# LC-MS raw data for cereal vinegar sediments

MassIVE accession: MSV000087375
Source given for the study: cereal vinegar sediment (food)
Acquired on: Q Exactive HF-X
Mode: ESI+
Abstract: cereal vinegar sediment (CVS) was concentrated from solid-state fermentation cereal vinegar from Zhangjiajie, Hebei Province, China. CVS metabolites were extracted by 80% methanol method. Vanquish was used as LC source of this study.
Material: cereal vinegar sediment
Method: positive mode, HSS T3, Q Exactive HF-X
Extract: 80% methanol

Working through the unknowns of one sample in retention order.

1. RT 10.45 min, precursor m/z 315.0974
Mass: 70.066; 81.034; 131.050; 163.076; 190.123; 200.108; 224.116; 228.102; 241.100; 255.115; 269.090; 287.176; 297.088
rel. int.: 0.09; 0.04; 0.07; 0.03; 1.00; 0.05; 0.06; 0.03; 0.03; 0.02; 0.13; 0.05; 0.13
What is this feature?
Neutral losses: H2O to 297.088. Small ions: 70.066 C4H8N+.

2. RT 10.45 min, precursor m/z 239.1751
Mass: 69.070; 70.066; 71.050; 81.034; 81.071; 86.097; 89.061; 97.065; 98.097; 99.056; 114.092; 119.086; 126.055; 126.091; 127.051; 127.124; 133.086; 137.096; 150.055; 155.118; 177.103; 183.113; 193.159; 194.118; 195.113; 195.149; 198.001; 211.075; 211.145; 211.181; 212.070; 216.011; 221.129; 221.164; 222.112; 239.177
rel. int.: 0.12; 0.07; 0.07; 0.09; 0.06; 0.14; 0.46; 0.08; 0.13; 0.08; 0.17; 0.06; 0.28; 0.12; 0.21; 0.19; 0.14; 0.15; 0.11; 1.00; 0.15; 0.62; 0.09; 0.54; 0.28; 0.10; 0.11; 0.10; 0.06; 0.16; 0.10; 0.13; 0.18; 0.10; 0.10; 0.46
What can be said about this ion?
Ion C13H23N2O2+, likely [M+H]+ of C13H22N2O2; structure open. Likely class: Carboxylic acids and derivatives. (p = 0.84).
Peaks:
- 69.070 C5H9+ (loss of C8H14N2O2)
- 70.066 C4H8N+ (loss of C9H15NO2)
- 71.050 C4H7O+ (loss of C9H16N2O)
- 81.034 C5H5O+ (loss of C8H18N2O)
- 81.071 C6H9+ (loss of C7H14N2O2)
- 86.097 C5H12N+ (loss of C8H11NO2)
- 97.065 C6H9O+ (loss of C7H14N2O)
- 98.097 C6H12N+ (loss of C7H11NO2)
- 99.056 C4H7N2O+ (loss of C9H16O)
- 114.092 C6H12NO+ (loss of C7H11NO)
- 119.086 C9H11+ (loss of C4H12N2O2)
- 126.055 C6H8NO2+ (loss of C7H15N)
- 126.091 C7H12NO+ (loss of C6H11NO)
- 127.051 C5H7N2O2+ (loss of C8H16)
- 127.124 C7H15N2+ (loss of C6H8O2)
- 137.096 C9H13O+ (loss of C4H10N2O)
- 155.118 C8H15N2O+ (loss of C5H8O)
- 177.103 C10H13N2O+ (loss of C3H10O)
- 183.113 C9H15N2O2+ (loss of C4H8)
- 194.118 C11H16NO2+ (loss of C2H7N)
- 195.113 C10H15N2O2+ (loss of C3H8)
- 195.149 C11H19N2O+ (loss of C2H4O)
- 211.145 C11H19N2O2+ (loss of C2H4)
- 211.181 C12H23N2O+ (loss of CO)
- 239.177 precursor

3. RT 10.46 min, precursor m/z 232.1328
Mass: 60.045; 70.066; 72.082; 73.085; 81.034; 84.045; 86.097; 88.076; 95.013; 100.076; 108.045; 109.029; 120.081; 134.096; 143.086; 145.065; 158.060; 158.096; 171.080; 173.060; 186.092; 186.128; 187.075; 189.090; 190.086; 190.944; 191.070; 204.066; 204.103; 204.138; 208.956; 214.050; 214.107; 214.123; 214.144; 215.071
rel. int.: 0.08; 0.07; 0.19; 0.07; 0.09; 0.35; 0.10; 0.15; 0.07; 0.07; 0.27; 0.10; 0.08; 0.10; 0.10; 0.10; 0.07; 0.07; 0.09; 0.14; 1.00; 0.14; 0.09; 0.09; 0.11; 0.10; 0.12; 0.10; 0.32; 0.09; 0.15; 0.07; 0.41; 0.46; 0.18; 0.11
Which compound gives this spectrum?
Neutral losses: H2O to 214.123, C2H4 to 204.103, C2H6O to 186.092, C3H9N to 173.060. Small ions: 143.086 C11H11+, 120.081 C8H10N+, 109.029 C6H5O2+, 108.045 C6H6NO+, 100.076 C5H10NO+, 95.013 C5H3O2+, 88.076 C4H10NO+, 86.097 C5H12N+, 84.045 C4H6NO+, 81.034 C5H5O+, 70.066 C4H8N+, 60.045 C2H6NO+. Possible markers: 84.045 (glutamate or glutamine fragment).

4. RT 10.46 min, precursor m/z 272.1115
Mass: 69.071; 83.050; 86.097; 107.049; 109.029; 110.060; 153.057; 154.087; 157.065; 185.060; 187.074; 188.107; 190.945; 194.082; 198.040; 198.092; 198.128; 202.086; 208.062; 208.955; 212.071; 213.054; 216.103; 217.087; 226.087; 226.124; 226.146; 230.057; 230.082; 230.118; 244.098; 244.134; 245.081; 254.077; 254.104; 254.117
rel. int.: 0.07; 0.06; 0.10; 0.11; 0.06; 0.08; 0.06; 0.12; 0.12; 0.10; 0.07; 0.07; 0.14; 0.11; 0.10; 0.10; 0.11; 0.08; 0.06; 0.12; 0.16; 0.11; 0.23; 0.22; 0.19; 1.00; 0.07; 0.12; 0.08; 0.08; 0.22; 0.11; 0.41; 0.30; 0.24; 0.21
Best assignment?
Small ions: 110.060 C6H8NO+, 109.029 C6H5O2+, 86.097 C5H12N+, 69.071 C5H9+.

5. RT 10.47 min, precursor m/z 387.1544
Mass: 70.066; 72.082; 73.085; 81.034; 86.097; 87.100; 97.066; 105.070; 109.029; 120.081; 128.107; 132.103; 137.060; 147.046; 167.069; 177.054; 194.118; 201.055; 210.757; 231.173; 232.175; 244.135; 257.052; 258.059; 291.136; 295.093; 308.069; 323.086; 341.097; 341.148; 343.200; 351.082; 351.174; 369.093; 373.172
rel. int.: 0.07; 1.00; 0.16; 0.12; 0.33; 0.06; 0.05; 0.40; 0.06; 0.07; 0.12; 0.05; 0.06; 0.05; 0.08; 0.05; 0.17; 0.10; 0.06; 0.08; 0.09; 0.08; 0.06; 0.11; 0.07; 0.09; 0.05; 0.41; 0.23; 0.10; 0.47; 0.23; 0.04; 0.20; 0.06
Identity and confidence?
Small ions: 120.081 C8H10N+, 109.029 C6H5O2+, 105.070 C8H9+, 86.097 C5H12N+, 81.034 C5H5O+, 72.082 C4H10N+, 70.066 C4H8N+. Possible markers: 86.097 (leucine or isoleucine immonium).

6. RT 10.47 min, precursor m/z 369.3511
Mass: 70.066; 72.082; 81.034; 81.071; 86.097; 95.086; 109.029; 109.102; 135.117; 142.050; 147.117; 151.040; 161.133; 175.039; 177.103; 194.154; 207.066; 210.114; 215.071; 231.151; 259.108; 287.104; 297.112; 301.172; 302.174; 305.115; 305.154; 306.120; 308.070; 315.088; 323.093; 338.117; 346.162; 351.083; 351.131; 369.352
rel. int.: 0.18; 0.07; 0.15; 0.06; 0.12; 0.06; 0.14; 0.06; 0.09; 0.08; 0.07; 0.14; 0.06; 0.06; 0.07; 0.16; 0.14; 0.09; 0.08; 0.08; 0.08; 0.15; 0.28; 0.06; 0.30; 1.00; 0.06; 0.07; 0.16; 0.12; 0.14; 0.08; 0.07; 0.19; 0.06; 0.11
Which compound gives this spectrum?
Small ions: 161.133 C12H17+, 142.050 C6H8NO3+, 135.117 C10H15+, 109.029 C6H5O2+, 95.086 C7H11+, 86.097 C5H12N+, 81.071 C6H9+, 70.066 C4H8N+. Possible markers: 70.066 (proline immonium).

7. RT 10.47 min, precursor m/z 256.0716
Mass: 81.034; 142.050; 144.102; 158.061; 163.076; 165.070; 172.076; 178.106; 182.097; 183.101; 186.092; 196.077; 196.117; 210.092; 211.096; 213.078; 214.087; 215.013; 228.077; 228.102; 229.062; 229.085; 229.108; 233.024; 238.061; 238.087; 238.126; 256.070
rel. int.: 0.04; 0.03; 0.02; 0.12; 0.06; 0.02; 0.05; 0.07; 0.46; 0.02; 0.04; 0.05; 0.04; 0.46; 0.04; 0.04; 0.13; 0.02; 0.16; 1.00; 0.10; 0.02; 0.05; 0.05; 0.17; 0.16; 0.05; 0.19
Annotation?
Neutral losses: H2O to 238.061, CO to 228.077.

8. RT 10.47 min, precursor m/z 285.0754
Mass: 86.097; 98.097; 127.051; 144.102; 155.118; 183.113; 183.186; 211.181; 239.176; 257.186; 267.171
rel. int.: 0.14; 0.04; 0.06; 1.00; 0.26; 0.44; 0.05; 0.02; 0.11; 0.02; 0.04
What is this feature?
Small ions: 144.102 C7H14NO2+, 127.051 C5H7N2O2+, 86.097 C5H12N+.
